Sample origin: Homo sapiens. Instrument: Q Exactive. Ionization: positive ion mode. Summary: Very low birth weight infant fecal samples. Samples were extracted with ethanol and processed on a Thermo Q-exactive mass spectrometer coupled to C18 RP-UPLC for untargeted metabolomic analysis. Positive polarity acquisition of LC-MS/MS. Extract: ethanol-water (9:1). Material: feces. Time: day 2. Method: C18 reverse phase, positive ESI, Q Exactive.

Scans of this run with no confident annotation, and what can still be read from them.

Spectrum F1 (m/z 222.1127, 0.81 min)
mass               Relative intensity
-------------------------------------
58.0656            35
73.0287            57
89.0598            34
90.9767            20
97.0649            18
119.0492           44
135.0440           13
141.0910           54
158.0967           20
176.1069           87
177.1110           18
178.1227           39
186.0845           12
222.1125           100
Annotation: Fragment formulas: 176.1069 C11H14NO+, 141.0910 C8H13O2+, 73.0287 C3H5O2+. Likely formula C12H15NO3 ([M+H]+, ion C12H16NO3+). Estimated probability 0.89.

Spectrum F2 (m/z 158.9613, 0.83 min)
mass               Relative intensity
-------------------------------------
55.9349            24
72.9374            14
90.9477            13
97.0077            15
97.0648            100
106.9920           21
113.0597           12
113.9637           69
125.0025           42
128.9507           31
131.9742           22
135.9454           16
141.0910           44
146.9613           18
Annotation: Likely iron adduct ion: FeC3H5NO3+. Estimated probability 0.97.

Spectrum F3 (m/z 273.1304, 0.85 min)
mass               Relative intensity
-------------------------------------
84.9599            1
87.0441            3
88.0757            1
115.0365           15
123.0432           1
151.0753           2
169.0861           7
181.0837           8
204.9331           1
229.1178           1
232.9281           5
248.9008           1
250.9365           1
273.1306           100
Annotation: Best ion formula, uncertain: C11H22NaO6+. This scan alone may not settle the call. Estimated probability 0.90.
